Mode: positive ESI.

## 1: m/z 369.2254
369.2260 999 C18H34NaO6+ (precursor)
351.2155 121 C18H32NaO5+
351.1778 52
295.1518 26 C14H24NaO5+
167.0682 13 C7H12NaO3+
251.1262 13 C12H20NaO4+
99.0443 12 C5H7O2+
315.0870 12
351.1383 9
311.1467 8 C14H24NaO6+
-> Ion formula probably C18H34NaO6+. A better scan would help confirm this. Confidence 0.85. Observed at 157 s.

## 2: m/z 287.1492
167.0706 999 C9H11O3+
163.0757 456
107.0493 364 C7H7O+
195.1019 313 C11H15O3+
213.1124 215 C11H17O4+
135.0806 190
193.0864 65 C11H13O3+
211.0968 56 C11H15O4+
-> Tentatively COc1cc(CCCO)cc(OC)c1OC(CO)CO (C14H22O6, [M+H]+). Likely class: Benzene and substituted derivatives. Confidence 0.68. Observed at 159 s.
Candidates for C14H22O6 [M+H]+, with the chance of each: COc1cc(CCCO)cc(OC)c1OC(CO)CO 0.68 | other 0.32

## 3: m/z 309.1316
309.1315 999 C14H22NaO6+ (precursor)
234.0867 424 C11H15NaO4+•
99.0442 38 C5H7O2+
109.0650 37 C7H9O+
123.0807 26 C8H11O+
205.1222 24 C13H17O2+
219.0636 24 C10H12NaO4+
125.0963 24 C8H13O+
251.1265 23 C12H20NaO4+
291.1587 22
-> Tentatively COc1cc(CCCO)cc(OC)c1OC(CO)CO (C14H22O6, [M+Na]+). Likely class: Benzene and substituted derivatives. Confidence 0.52. Observed at 159 s.
Candidates for C14H22O6 [M+Na]+, with the chance of each: COc1cc(CCCO)cc(OC)c1OC(CO)CO 0.52 | other 0.48

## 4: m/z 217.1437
97.1013 999 C7H13+
217.1437 881 C11H21O4+ (precursor)
125.0963 519 C8H13O+
79.0545 425 C6H7+
107.0857 375 C8H11+
83.0858 354 C6H11+
81.0701 200 C6H9+
83.0494 68 C5H7O+
143.1067 62 C8H15O2+
-> Tentatively the lipid MG 8:0;O (C11H22O5, [M+H-H2O]+). Confidence 0.70. Observed at 159 s.

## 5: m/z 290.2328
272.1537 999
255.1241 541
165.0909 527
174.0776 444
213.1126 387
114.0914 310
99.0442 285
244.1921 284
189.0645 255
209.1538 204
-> Ion formula probably C15H32NO4+. A better scan would help confirm this. Observed at 160 s.

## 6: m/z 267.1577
267.1570 999 C13H24NaO4+ (precursor)
249.1472 152 C13H22NaO3+
249.1121 145
99.0442 52 C5H7O2+
231.1385 50
159.0807 42
191.1069 39
189.1278 39 C13H17O+
135.0806 38
131.0858 36 C10H11+
-> Ion formula probably C13H24NaO4+. A better scan would help confirm this. Confidence 0.86. Observed at 161 s.
Candidates for C13H24O4 [M+Na]+, with the chance of each: 6-(1-hydroxybutyl)-2,2,6-trimethyloxane-3-carboxylic acid, CCCC(O)C1(C)CCC(C(=O)O)C(C)(C)O1 0.23 | CC(C)C(O)C1(C)CCC(C(=O)O)C(C)(C)O1 0.08 | COC(=O)C1CCC(C)(C(C)(C)O)OC1(C)C 0.03 | other 0.66

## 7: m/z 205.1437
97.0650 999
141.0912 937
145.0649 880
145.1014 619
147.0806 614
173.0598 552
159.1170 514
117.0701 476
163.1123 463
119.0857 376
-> Ion C10H21O4+, likely [M+H]+ of C10H20O4; structure open. Observed at 163 s.

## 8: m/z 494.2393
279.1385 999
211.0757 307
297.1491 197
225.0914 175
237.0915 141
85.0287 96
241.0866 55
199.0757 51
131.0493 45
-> Ion C25H36NO9+, likely [M+NH4]+ of C25H32O9; structure open. Some main peaks are unassigned, so the spectrum may be mixed. Observed at 165 s.

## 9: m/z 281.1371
251.1258 999 C12H20NaO4+
265.1424 495
225.1123 478 C12H17O4+
123.0418 462 C5H8NaO2+
139.0755 292 C8H11O2+
95.0493 232 C6H7O+
99.0442 198 C5H7O2+
111.0806 196 C7H11O+
109.0649 189 C7H9O+
165.0903 182 C10H13O2+
-> Ion C13H22NaO5+, likely [M+Na]+ of C13H22O5; structure open. A better scan would help confirm this. Confidence 0.74. Observed at 166 s.

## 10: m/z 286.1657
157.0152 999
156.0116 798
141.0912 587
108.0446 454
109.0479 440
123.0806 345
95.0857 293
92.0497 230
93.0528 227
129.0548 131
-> Ion formula probably C14H24NO5+. Observed at 168 s.

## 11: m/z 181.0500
181.0498 999 C9H9O4+ (precursor)
171.0654 182
121.1013 93
135.0806 79
85.0286 68 C4H5O2+
95.0493 58 C6H7O+
121.0650 58
163.0757 55
93.0701 54 C7H9+
137.0599 52 C8H9O2+
-> The ion is C9H9O4+. May be an in-source fragment. Confidence 1.00. Observed at 170 s.

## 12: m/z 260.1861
143.1069 999 C8H15O2+
125.0964 508 C8H13O+
107.0857 185 C8H11+
183.1016 175 C10H15O3+
207.1383 123 C13H19O2+
97.1012 114 C7H13+
201.1123 83 C10H17O4+
137.0965 82 C9H13O+
242.2119 78
123.0806 75 C8H11O+
-> Ion C13H26NO4+, likely [M+NH4]+ of C13H22O4; structure open. Confidence 0.88. Observed at 171 s.

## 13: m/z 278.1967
260.1663 999
200.1650 676 C11H22NO2+
125.0961 505 C8H13O+
260.1304 402
126.0995 295
99.0439 284 C5H7O2+
232.1338 277
109.0650 266 C7H9O+
123.0805 263 C8H11O+
212.8785 255
-> Ion formula probably C13H28NO5+. A better scan would help confirm this. Confidence 0.82. Observed at 171 s.

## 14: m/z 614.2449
167.0706 999 C9H11O3+
181.0498 533 C9H9O4+
417.1550 519 C22H25O8+
233.0813 424 C13H13O4+
235.0970 139 C13H15O4+
107.0493 117 C7H7O+
221.0809 100 C12H13O4+
263.0923 91 C14H15O5+
399.1454 87
251.0915 85 C13H15O5+
-> Tentatively COc1cc(C(=O)C2COC(c3cc(OC)c(OC4OC(CO)C(O)C(O)C4O)c(OC)c3)C2CO)cc(OC)c1O or a related isomer (C28H36O14, [M+NH4]+). Likely class: Lignan glycosides. Confidence 0.52. Observed at 172 s.

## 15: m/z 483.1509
181.0498 999 C9H9O4+
465.2495 131
231.0661 60 C13H11O4+
151.0399 59 C8H7O3+
153.1281 58 C10H17O+
155.0709 53 C8H11O3+
85.0290 51 C4H5O2+
123.0442 47 C7H7O2+
171.0667 45
325.0948 45
-> Ion C22H27O12+, likely [M+H]+ of C22H26O12; structure open. Likely class: Tannins. Confidence 0.98. Observed at 174 s.
Candidates for C22H26O12 [M+H]+, with the chance of each: 4-Hydroxy-2-methoxyphenol 1-O-(6-O-syringoyl)glucoside, COc1cc(O)ccc1OC1OC(COC(=O)c2cc(OC)c(O)c(OC)c2)C(O)C(O)C1O 0.13 | COc1cc(OC2OC(COC(=O)c3cc(OC)c(O)c(OC)c3)C(O)C(O)C2O)ccc1O 0.11 | other 0.76

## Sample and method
Study organism: Homo sapiens
Mass spectrometer: Q Exactive
Preparation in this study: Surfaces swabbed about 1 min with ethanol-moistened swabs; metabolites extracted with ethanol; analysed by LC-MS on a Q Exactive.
Extract: ethanol
Setting: house
Material: surface swab
Dataset: Homechem LCMS data
